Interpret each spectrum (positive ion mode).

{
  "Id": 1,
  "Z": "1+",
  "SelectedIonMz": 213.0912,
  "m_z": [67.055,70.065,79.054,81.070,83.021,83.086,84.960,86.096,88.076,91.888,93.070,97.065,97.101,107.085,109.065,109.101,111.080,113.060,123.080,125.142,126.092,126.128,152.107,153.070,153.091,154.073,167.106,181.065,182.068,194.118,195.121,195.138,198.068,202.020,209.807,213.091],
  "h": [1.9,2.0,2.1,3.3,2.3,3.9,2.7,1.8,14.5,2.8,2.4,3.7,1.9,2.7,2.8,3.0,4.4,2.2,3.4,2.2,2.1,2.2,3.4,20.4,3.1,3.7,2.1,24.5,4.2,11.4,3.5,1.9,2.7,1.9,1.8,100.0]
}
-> Ion formula C14H13O2+; adduct and structure open. This scan alone may not settle the call. RT = 175 s

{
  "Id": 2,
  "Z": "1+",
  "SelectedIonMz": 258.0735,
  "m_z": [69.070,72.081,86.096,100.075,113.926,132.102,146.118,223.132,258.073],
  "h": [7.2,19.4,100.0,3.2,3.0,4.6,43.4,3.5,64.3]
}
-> Ion formula C12H13NNaO4+; adduct and structure open. This ion alone may not settle the call. RT = 169 s

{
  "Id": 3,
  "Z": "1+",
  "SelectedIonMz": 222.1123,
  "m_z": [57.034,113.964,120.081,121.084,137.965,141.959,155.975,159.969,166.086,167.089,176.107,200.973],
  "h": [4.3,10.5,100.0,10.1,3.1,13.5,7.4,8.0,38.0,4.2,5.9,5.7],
  "annotation": ["C3H5O+","","C8H10N+","","","","","","C9H12NO2+ (C3H4O lost)","","C11H14NO+ (CH2O2 lost)",""]
}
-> Tentatively 3-phenyl-2-(propanoylamino)propanoic acid, CCC(=O)NC(Cc1ccccc1)C(=O)O (C12H15NO3, [M+H]+). RT = 180 s.
Candidates for C12H15NO3 [M+H]+, with the chance of each: 3-phenyl-2-(propanoylamino)propanoic acid, CCC(=O)NC(Cc1ccccc1)C(=O)O, p=0.68; something else, p=0.32

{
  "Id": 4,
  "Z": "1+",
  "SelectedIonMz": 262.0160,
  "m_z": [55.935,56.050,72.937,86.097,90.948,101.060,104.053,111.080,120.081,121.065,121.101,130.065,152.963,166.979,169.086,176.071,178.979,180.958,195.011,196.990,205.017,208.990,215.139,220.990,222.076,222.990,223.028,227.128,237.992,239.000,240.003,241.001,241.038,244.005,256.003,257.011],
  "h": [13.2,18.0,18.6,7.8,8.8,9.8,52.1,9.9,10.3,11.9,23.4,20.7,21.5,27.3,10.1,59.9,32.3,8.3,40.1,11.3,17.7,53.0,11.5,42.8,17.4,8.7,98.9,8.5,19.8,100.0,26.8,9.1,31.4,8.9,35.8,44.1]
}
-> Probably not a sample metabolite as such: iron adduct ion, FeC8H15N2O2Cl+. RT = 160 s

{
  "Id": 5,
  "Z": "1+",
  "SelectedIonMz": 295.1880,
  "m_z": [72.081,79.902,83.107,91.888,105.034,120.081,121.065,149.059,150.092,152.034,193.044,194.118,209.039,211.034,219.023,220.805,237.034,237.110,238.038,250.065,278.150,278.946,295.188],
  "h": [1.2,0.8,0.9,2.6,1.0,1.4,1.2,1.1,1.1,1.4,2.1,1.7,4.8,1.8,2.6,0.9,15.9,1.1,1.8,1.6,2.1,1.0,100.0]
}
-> Best ion formula, uncertain: C15H28NaO4+. This ion alone may not settle the call. RT = 158 s

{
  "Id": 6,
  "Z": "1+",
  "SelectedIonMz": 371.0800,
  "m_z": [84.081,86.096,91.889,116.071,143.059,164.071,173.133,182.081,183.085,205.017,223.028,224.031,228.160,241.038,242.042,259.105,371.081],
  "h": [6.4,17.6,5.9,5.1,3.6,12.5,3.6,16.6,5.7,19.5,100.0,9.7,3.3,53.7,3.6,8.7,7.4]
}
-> Likely metal adduct ion. RT = 162 s

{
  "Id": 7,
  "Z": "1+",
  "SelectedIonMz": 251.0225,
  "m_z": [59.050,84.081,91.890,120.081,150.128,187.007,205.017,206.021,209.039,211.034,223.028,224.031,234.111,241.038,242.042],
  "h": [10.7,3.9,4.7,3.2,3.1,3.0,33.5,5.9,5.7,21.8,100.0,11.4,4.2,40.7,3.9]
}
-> Likely metal adduct ion. RT = 161 s

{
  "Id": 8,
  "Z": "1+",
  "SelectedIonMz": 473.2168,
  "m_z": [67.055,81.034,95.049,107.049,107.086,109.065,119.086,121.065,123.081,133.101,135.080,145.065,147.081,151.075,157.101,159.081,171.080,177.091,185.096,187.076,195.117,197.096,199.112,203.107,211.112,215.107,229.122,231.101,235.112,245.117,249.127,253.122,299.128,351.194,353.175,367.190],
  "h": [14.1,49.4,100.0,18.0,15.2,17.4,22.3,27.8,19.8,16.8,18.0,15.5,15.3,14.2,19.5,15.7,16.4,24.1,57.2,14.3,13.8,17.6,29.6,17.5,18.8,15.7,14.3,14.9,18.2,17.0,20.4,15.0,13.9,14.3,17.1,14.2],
  "annotation": ["C5H7+","C5H5O+","C6H7O+","C7H7O+","C8H11+","C7H9O+","C9H11+","C8H9O+","C8H11O+","C10H13+","C9H11O+","C10H9O+","C10H11O+","C9H11O2+","C12H13+","C11H11O+","C12H11O+","C11H13O2+","C13H13O+","C12H11O2+","C15H15+","C14H13O+","C14H15O+","C13H15O2+","C15H15O+","C14H15O2+","C15H17O2+","C14H15O3+","C17H15O+","C15H17O3+","C18H17O+","C17H17O2+","C18H19O4+","","C22H25O4+","C23H27O4+"]
}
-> C26H33O8+; most likely C26H32O8 as [M+H]+. No structure assigned. RT = 225 s.
Candidates for C26H32O8 [M+H]+, with the chance of each: deoxylimonoic acid, CC1=C2CC(=O)OC(c3ccoc3)C2(C)CCC1C12COC(=O)CC1OC(C)(C)C2CC(=O)O, p=0.26; C=C1C2CCC3(C)C(c4ccoc4)OC(=O)CC13OC1CC(=O)OC(C)(C)C(C(=O)OC)C12C, p=0.06; CC1(C)OC2CC(=O)OCC23C1CC(=O)C1(C)C3CCC2(C)C(c3ccoc3)OC(=O)CC21O, p=0.04; C=C1C2CCC3(C)C(c4ccoc4)OC(=O)CC13OC1CC(=O)C(C)(C)C(C(O)C(=O)O)C12C, p=0.04; something else, p=0.60

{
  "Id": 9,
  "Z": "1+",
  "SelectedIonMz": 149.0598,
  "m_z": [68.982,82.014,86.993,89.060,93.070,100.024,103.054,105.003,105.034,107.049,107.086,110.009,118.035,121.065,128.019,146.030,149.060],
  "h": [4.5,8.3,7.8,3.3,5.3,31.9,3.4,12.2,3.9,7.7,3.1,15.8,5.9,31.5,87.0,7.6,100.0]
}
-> Best ion formula, uncertain: C9H9O2+. Possibly formed in the source. Some main peaks are unassigned, so the spectrum may be mixed. RT = 229 s

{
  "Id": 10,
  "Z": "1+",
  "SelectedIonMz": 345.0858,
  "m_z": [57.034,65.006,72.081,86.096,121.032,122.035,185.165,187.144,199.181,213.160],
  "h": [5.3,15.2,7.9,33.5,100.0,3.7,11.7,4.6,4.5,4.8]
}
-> By mass alone: 86.096 C5H12N+, 72.081 C4H10N+, 57.034 C3H5O+. RT = 157 s

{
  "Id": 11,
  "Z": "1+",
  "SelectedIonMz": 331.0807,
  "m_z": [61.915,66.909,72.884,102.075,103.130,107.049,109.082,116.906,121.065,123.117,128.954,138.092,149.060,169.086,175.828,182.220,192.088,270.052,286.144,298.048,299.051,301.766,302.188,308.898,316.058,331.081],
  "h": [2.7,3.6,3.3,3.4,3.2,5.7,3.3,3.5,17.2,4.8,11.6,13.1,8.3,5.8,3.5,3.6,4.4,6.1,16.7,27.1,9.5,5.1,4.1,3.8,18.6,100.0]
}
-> Best ion formula, uncertain: C17H15O7+. RT = 186 s

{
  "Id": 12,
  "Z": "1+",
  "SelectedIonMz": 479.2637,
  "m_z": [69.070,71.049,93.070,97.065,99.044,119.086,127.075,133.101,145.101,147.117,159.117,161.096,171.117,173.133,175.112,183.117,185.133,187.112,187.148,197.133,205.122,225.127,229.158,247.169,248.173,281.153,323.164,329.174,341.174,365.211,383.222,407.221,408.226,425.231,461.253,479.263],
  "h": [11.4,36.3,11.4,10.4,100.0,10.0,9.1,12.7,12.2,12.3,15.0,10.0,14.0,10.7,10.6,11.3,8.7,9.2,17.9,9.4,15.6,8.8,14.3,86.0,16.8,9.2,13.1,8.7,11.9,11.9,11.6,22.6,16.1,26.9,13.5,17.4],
  "annotation": ["C5H9+","C4H7O+","C7H9+","C6H9O+","C5H7O2+","C9H11+","C7H11O2+","C10H13+","C11H13+","C11H15+","C12H15+","C11H13O+","C13H15+","C13H17+","C12H15O+","C14H15+","C14H17+","C13H15O+","C14H19+","C15H17+","C13H17O2+","C16H17O+","C16H21O+","C16H23O2+","","","","","","C24H29O3+","C24H31O4+ (C2H8O4 lost)","C26H31O4+ (H8O4 lost)","","C26H33O5+ (3 H2O lost)","C26H37O7+ (H2O lost)","C26H39O8+ (precursor)"]
}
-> C26H39O8+; most likely C26H38O8 as [M+H]+. No structure assigned. RT = 213 s

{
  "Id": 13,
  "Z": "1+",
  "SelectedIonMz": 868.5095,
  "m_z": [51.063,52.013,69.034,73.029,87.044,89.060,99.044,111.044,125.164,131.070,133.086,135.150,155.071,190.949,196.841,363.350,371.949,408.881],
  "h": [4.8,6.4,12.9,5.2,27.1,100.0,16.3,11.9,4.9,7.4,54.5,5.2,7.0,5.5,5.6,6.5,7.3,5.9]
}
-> By mass alone: 155.071 C8H11O3+, 133.086 C6H13O3+, 131.070 C6H11O3+, 111.044 C6H7O2+, 99.044 C5H7O2+, 89.060 C4H9O2+, 87.044 C4H7O2+, 73.029 C3H5O2+, 69.034 C4H5O+. RT = 181 s

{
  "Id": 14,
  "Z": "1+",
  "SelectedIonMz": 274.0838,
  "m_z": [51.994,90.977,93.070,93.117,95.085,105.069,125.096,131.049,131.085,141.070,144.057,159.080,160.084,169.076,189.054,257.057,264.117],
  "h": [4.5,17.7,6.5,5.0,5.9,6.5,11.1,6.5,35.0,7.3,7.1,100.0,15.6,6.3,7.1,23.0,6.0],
  "annotation": ["","","C7H9+","","C7H11+","C8H9+","C8H13O+","C9H7O+","C10H11+","C11H9+","","","","","","C11H14O5P+ (NH3 lost)",""]
}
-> Best ion formula, uncertain: C11H17NO5P+. RT = 226 s

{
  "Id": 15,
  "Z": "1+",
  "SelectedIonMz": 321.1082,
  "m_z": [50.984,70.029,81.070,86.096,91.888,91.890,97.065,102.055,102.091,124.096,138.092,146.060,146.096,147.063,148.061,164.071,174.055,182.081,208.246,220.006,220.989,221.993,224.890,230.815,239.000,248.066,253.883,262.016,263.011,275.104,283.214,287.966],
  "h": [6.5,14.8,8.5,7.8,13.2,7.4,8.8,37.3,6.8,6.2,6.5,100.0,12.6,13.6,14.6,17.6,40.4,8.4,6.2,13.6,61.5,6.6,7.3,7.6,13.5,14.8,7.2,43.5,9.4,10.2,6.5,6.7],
  "annotation": ["","C3H4NO+","C6H9+","C5H12N+","","","C6H9O+","C4H8NO2+","C5H12NO+","","C8H12NO+","C9H8NO+","C10H12N+","","C5H10NO4+","C9H10NO2+","C10H8NO2+","C9H12NO3+","","","","","","","","","","","","C14H15N2O4+ (CH2O2 lost)","",""]
}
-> C15H17N2O6+; most likely C15H16N2O6 as [M+H]+. No structure assigned. Class: Carboxylic acids and derivatives. RT = 159 s

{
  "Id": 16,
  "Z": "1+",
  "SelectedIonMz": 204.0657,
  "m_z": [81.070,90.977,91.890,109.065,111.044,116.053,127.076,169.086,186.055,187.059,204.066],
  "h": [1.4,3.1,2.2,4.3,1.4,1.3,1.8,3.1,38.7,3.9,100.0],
  "annotation": ["","","","","","","","","C11H8NO2+ (H2O lost)","","C11H10NO3+ (precursor)"]
}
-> C11H10NO3+; most likely C11H9NO3 as [M+H]+. No structure assigned. RT = 177 s

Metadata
Source: Homo sapiens
Mass spectrometer: Q Exactive
Preparation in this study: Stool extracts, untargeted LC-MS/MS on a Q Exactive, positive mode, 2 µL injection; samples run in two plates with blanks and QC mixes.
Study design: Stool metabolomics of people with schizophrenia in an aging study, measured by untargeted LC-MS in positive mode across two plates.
Sample: method: positive mode, Q Exactive; clinical group: schizophrenia; material: stool
Title: Schizophrenia and aging study
Tags: Metabolomics, Stool, LC/MS
MassIVE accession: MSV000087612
